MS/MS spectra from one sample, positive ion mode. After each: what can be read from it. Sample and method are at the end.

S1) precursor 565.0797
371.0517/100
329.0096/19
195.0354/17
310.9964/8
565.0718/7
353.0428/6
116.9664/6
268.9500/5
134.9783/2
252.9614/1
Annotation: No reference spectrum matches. Ranked ion formulas (unconfirmed): C16H27N2O16P2+, score 0.11. It comes off at 5.7 min.

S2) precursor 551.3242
551.3304/100 C34H48O4P+ (precursor)
439.2016/91 C26H32O4P+
383.1397/46 C22H24O4P+
495.2621/45
327.0785/28 C18H16O4P+
379.4174/6
495.2932/2
195.0379/2
Annotation: [M+H]+ of C34H47O4P; best candidate, uncertain: bis(2,4-ditert-butylphenyl) phenyl phosphate, CC(C)(C)c1ccc(OP(=O)(Oc2ccccc2)Oc2ccc(C(C)(C)C)cc2C(C)(C)C)c(C(C)(C)C)c1. It comes off at 5.7 min.
Ranked candidates for C34H47O4P [M+H]+: bis(2,4-ditert-butylphenyl) phenyl phosphate, CC(C)(C)c1ccc(OP(=O)(Oc2ccccc2)Oc2ccc(C(C)(C)C)cc2C(C)(C)C)c(C(C)(C)C)c1: 0.55; not listed: 0.45

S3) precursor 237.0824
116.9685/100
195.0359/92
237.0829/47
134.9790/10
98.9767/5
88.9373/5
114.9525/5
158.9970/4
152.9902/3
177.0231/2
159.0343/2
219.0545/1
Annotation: Probably not a sample metabolite as such: calcium adduct ion, CaC8H21O3S+. It comes off at 5.1 min.

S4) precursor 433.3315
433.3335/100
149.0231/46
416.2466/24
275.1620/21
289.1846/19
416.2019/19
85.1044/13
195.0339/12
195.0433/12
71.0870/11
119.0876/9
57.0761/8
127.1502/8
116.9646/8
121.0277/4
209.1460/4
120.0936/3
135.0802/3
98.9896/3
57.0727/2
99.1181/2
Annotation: Ion formula C27H45O4+; adduct and structure open. A better scan would help confirm this. It comes off at 5.2 min.

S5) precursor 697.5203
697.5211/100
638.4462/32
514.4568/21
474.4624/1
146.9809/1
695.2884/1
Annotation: Tentative composition C37H75N2NaO6P+. A better scan would help confirm this. It comes off at 5.2 min.

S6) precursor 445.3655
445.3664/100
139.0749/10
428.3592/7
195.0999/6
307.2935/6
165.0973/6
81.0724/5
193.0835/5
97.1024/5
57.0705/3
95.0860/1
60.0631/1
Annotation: Tentative composition C29H49O3+. A better scan would help confirm this. It comes off at 5.2 min.

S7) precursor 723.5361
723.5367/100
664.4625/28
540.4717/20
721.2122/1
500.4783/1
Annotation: Ion formula C39H77N2NaO6P+; adduct and structure open. A better scan would help confirm this. It comes off at 5.4 min.

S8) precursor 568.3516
551.3265/100 C34H48O4P+ (NH3 lost)
439.1996/55
495.2642/38 C30H40O4P+ (C4H11N lost)
383.1384/17
568.3517/10 C34H51NO4P+ (precursor)
327.0786/7 C18H16O4P+
Annotation: Ion C34H51NO4P+, likely [M+NH4]+ of C34H47O4P; structure open. It comes off at 5.7 min.
Ranked candidates for C34H47O4P [M+NH4]+: bis(2,4-ditert-butylphenyl) phenyl phosphate, CC(C)(C)c1ccc(OP(=O)(Oc2ccccc2)Oc2ccc(C(C)(C)C)cc2C(C)(C)C)c(C(C)(C)C)c1: 0.22; CC(C)(C)c1ccc(OP(=O)(Oc2ccc(C(C)(C)C)cc2)Oc2ccc(C(C)(C)C)cc2C(C)(C)C)cc1 (in silico): 0.12; not listed: 0.66

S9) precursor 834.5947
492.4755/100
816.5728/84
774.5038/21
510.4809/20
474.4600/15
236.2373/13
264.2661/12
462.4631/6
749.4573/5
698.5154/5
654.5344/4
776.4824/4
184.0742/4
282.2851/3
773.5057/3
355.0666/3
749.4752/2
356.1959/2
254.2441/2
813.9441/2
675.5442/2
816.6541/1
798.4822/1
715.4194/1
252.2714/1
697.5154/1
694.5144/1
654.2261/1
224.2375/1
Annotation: A weak lead: Hex2Cer 32:1;O2, C44H83NO13, [M+H]+. It comes off at 5.3 min.

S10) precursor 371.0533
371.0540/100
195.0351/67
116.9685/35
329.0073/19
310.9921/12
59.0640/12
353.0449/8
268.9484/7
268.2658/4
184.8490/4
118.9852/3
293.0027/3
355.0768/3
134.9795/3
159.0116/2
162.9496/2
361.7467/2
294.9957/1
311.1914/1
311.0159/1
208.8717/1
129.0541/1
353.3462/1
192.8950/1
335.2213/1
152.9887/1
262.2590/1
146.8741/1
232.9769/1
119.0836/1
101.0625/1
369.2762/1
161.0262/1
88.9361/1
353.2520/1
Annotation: Reads as metal adduct ion. It comes off at 5.3 min.

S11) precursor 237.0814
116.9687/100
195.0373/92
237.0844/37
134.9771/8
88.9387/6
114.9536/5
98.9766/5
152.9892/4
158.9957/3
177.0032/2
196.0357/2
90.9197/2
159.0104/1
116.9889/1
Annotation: Probably not a sample metabolite as such: calcium adduct ion, CaC8H21O3S+. It comes off at 5.4 min.

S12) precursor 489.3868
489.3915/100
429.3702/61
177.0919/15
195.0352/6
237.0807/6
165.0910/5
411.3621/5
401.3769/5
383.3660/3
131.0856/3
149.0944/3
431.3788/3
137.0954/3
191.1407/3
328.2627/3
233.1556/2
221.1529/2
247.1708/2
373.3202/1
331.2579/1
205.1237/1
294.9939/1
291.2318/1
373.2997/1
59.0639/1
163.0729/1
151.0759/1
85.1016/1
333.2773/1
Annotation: Ion formula C31H53O4+; adduct and structure open. It comes off at 5.8 min.

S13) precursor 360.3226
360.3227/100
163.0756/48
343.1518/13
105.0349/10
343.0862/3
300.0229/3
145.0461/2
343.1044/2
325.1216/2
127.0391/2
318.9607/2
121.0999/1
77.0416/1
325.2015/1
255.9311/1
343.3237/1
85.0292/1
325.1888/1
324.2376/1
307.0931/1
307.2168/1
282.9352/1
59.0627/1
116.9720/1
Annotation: Tentative composition C22H43NNaO+. This ion alone may not settle the call. It comes off at 5.1 min.

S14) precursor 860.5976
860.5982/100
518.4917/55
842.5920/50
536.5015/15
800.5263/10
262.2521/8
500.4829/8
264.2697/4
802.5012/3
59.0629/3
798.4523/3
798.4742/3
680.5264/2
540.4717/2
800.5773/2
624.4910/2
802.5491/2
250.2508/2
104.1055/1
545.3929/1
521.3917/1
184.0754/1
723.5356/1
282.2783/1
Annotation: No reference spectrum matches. No formula scored well. Losses from the precursor: H2O to 842.5920, C12H20O10 to 536.5015. It comes off at 5.4 min.

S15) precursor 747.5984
747.5986/100 C41H84N2O7P+ (precursor)
689.5511/81 C39H78O7P+ (C2H6N2 lost)
184.0719/81
689.5930/12 C39H82N2O5P+ (C2H2O2 lost)
691.4268/3
125.0015/3
195.0409/2
Annotation: Probably SM 36:1;O3, C41H83N2O7P, as [M+H]+. It comes off at 5.7 min.

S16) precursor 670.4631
653.4376/100 C40H61O7+ (NH3 lost)
670.4621/42 C40H64NO7+ (precursor)
119.0859/19 C9H11+
519.3647/4
533.3572/3
385.2943/3
Annotation: Ion C40H64NO7+, likely [M+NH4]+ of C40H60O7; structure open. It comes off at 5.5 min.
Ranked candidates for C40H60O7 [M+NH4]+: CCCCCCCCCCCCCCCCCC(=O)OCC(O)C1OC(c2ccc(C)cc2)OC2COC(c3ccc(C)cc3)OC21: 0.30; CCCCCCCCCCCCCCCCCC(=O)OCC(O)C1OC(c2ccc(C)c(C)c2)OC2COC(c3ccccc3)OC21 (in silico): 0.03; CCCCCCCCCCCCCCCC(=O)OCC(O)C1OC(c2ccc(CC)cc2)OC2COC(c3ccc(CC)cc3)OC21 (in silico): 0.03; not listed: 0.64

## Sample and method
Source: Homo sapiens
Treatment: aromatase inhibitor therapy
Material: serum
Clinical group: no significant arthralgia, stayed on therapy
Method: positive mode
Time: 3 months
Study: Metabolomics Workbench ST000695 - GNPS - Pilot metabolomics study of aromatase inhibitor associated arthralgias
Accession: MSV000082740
